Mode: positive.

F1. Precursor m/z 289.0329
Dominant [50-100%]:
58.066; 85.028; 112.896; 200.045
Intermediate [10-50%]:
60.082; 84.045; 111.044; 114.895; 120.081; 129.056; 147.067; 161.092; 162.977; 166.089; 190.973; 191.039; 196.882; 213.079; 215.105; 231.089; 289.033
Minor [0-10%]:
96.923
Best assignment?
Fragments with one fitting formula: 85.028 C4H5O2+, 84.045 C4H6NO+, 60.082 C3H10N+, 58.066 C3H8N+. Commonly read as 85.028 (the acylcarnitine marker), 84.045 (glutamate or glutamine fragment), though other structures fit. No confident formula. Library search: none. Observed at 38 s.

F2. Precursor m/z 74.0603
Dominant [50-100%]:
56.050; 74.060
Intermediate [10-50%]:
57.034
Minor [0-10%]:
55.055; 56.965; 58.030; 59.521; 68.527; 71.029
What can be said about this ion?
Likely formula C3H7NO ([M+H]+, ion C3H8NO+). Confidence 0.99. Observed at 32 s.
Possible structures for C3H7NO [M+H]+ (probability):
  Aminoacetone, CC(=O)CN (39%)
  Propanamide, CCC(N)=O (4%)
  3-Aminopropanal, NCCC=O (3%)
  something else (54%)
Peak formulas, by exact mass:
  74.060 = C3H8NO+ precursor
  58.030 = C2H4NO+ loss of CH4
  57.034 = C3H5O+ loss of NH3
  56.050 = C3H6N+ loss of H2O

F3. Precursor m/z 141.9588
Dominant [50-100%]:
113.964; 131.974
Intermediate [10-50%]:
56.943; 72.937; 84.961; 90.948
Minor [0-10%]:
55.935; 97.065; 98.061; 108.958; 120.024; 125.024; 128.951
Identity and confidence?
Likely inorganic or metal-containing ion. Confidence 0.80. Observed at 42 s.

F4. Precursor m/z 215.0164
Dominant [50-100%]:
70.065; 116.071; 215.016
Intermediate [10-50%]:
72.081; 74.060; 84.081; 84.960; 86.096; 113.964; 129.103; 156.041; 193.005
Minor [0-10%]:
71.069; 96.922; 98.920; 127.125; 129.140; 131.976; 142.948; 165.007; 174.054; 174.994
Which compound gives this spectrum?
No confident formula. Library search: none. Observed at 26 s.

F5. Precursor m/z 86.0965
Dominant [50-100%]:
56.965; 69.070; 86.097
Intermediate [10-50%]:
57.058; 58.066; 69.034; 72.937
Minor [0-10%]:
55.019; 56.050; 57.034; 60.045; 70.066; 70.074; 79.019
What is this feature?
Ion formula C5H12N+; adduct and structure open. May be an in-source fragment. Observed at 45 s.

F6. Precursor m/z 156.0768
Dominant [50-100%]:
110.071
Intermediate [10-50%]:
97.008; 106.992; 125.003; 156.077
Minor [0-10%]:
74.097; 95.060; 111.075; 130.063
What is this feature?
[M+H]+ of C6H9N3O2, probably histidine, NC(Cc1c[nH]cn1)C(=O)O. Likely class: Carboxylic acids and derivatives. Confidence 0.76. Observed at 39 s.
Possible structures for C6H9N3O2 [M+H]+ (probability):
  histidine, NC(Cc1c[nH]cn1)C(=O)O (76%)
  something else (24%)
Peak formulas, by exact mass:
  156.077 = C6H10N3O2+ precursor
  110.071 = C5H8N3+ histidine immonium
  95.060 = C5H7N2+ loss of CH3NO2

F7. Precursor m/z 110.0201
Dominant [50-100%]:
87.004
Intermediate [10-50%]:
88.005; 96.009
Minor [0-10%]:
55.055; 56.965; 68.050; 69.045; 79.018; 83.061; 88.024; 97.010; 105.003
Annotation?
Likely magnesium adduct ion: MgC2H4N3O+. This scan alone may not settle the call. Confidence 0.89. Observed at 33 s.

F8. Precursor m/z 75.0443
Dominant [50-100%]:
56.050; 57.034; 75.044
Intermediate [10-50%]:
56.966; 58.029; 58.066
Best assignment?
Likely formula C3H6O2 ([M+H]+, ion C3H7O2+). Observed at 31 s.

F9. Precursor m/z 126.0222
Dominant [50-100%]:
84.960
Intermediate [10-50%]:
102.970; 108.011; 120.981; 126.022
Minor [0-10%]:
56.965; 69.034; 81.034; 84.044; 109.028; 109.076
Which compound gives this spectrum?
Ion formula C2H8NO3S+; adduct and structure open. Much of the strong signal is not assigned to this ion. Observed at 31 s.

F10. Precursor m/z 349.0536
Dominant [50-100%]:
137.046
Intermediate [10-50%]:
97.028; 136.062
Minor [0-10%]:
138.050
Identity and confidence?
Tentatively Inosine-5'-monophosphate, O=c1nc[nH]c2c1ncn2C1OC(COP(=O)(O)O)C(O)C1O (C10H13N4O8P, [M+H]+). Likely class: Purine nucleotides. Confidence 0.68. Observed at 46 s.
Possible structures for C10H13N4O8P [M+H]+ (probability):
  Inosine-5'-monophosphate, O=c1nc[nH]c2c1ncn2C1OC(COP(=O)(O)O)C(O)C1O (68%)
  something else (32%)
Peak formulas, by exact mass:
  137.046 = C5H5N4O+
  97.028 = C5H5O2+

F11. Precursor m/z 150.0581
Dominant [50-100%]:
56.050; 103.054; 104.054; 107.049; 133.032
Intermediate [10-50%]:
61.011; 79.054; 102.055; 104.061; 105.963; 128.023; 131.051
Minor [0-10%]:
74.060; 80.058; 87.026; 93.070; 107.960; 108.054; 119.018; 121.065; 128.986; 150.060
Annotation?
[M+H]+ of C5H11NO2S, probably Methionine, CSCCC(N)C(=O)O. Likely class: Carboxylic acids and derivatives. Confidence 0.84. Observed at 34 s.
Possible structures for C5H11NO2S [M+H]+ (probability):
  Methionine, CSCCC(N)C(=O)O (84%)
  something else (16%)
Peak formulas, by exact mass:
  150.060 = C5H12NO2S+ precursor
  133.032 = C5H9O2S+ loss of NH3
  104.054 = C4H10NS+ loss of CH2O2
  102.055 = C4H8NO2+ loss of CH4S
  87.026 = C4H7S+ loss of CH5NO2
  74.060 = C3H8NO+ loss of C2H4OS
  61.011 = C2H5S+ loss of C3H7NO2
  56.050 = C3H6N+ loss of C2H6O2S

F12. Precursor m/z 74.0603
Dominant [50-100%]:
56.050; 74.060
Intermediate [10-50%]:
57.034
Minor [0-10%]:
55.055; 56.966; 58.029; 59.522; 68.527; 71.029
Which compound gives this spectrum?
Likely formula C3H7NO ([M+H]+, ion C3H8NO+). Confidence 0.99. Observed at 42 s.
Possible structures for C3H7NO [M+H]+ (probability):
  Aminoacetone, CC(=O)CN (39%)
  Propanamide, CCC(N)=O (4%)
  3-Aminopropanal, NCCC=O (3%)
  something else (54%)
Peak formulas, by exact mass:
  74.060 = C3H8NO+ precursor
  58.029 = C2H4NO+ loss of CH4
  57.034 = C3H5O+ loss of NH3
  56.050 = C3H6N+ loss of H2O

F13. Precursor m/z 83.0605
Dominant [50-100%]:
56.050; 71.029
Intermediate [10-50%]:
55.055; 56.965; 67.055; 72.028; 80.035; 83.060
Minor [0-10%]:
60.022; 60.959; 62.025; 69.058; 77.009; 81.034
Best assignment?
Ion formula C4H7N2+; adduct and structure open. This scan alone may not settle the call. Much of the strong signal is not assigned to this ion. Observed at 39 s.

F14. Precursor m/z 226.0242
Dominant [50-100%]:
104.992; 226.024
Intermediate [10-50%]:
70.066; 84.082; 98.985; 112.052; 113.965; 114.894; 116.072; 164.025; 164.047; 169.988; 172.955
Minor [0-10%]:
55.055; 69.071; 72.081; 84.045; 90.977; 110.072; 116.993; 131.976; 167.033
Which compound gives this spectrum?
No confident formula. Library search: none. Observed at 38 s.

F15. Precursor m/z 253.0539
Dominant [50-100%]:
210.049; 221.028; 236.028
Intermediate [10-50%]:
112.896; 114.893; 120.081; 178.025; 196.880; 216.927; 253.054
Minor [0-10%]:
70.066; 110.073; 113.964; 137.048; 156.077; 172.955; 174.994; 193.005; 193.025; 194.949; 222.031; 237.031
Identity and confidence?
Losses from the precursor: NH3 to 236.028, CH4O to 221.028, HNCO to 210.049. No confident formula. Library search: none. Observed at 28 s.

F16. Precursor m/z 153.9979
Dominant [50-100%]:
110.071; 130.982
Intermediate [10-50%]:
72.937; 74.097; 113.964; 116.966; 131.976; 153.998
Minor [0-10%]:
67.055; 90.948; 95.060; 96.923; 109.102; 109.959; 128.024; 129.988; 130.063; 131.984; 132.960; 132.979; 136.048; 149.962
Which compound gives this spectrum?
Likely inorganic or metal-containing ion. This scan alone may not settle the call. Confidence 0.78. Observed at 41 s.

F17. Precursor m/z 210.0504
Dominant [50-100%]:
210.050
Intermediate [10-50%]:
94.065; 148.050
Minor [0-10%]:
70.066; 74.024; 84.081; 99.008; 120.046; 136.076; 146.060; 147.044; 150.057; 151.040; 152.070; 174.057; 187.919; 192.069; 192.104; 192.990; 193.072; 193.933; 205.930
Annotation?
Formula candidates: C8H8N3O4+ (score 0.52, explains 45%). If right, neutral C8H7N3O4, [M+H]+. Under C8H8N3O4+: main product ions: 148.050 C7H6N3O+, 120.046 C7H6NO+, 99.008 C4H3O3+, 94.065 C6H8N+, 74.024 C2H4NO2+. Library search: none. Observed at 35 s.

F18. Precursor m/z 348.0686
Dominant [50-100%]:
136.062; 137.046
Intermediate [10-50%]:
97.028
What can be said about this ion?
[M+H]+ of C10H14N5O7P, probably adenosine 5'-monophosphate, Nc1ncnc2c1ncn2C1OC(COP(=O)(O)O)C(O)C1O. Likely class: Purine nucleotides. Confidence 0.78. Observed at 36 s.
Possible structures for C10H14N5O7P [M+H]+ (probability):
  adenosine 5'-monophosphate, Nc1ncnc2c1ncn2C1OC(COP(=O)(O)O)C(O)C1O (78%)
  3'-AMP, Nc1ncnc2c1ncn2C1OC(CO)C(OP(=O)(O)O)C1O (3%)
  something else (19%)
Peak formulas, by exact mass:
  137.046 = C5H5N4O+
  136.062 = C5H6N5+ protonated adenine
  97.028 = C5H5O2+

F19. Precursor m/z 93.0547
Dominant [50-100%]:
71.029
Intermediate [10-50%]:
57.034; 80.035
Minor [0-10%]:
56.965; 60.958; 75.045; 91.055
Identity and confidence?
Ion formula C3H9O3+; adduct and structure open. Much of the strong signal is not assigned to this ion. Observed at 31 s.

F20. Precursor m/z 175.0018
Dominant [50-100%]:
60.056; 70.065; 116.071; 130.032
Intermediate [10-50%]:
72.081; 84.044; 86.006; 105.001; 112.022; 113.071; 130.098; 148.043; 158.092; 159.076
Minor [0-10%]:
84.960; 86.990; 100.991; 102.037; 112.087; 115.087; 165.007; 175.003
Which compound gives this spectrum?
No confident formula. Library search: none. Observed at 26 s.

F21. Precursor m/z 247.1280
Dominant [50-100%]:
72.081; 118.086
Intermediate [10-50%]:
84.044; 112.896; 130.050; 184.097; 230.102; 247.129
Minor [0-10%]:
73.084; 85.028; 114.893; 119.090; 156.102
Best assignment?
Tentatively gamma-glutamylvaline, CC(C)C(NC(=O)CCC(N)C(=O)O)C(=O)O (C10H18N2O5, [M+H]+). Likely class: Carboxylic acids and derivatives. Confidence 0.70. Observed at 31 s.
Possible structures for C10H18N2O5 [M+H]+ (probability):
  gamma-glutamylvaline, CC(C)C(NC(=O)CCC(N)C(=O)O)C(=O)O (70%)
  2-amino-5-[[(1S)-1-carboxybutyl]amino]-5-oxopentanoic acid, CCCC(NC(=O)CCC(N)C(=O)O)C(=O)O (4%)
  something else (26%)
Peak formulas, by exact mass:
  247.129 = C10H19N2O5+ precursor
  230.102 = C10H16NO5+ loss of NH3
  184.097 = C9H14NO3+ loss of CH5NO2
  156.102 = C8H14NO2+ loss of C2H5NO3
  130.050 = C5H8NO3+
  118.086 = C5H12NO2+
  85.028 = C4H5O2+
  84.044 = C4H6NO+
  72.081 = C4H10N+

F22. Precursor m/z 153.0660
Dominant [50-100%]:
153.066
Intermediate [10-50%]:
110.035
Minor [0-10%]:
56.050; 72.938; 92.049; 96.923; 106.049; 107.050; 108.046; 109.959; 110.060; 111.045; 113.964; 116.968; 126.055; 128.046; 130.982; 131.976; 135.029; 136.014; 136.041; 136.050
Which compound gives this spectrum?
Likely formula C7H8N2O2 ([M+H]+, ion C7H9N2O2+). Observed at 29 s.

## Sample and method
Organism or sample type: Mus musculus
Instrument: Q-Exactive
Preparation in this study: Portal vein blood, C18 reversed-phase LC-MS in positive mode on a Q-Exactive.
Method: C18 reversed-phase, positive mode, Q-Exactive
Genotype: LDLR knockout
Medium: high-fat diet
Material: portal vein blood
Data set: Mouse Blood Metabolites
Tags: Mouse, Blood
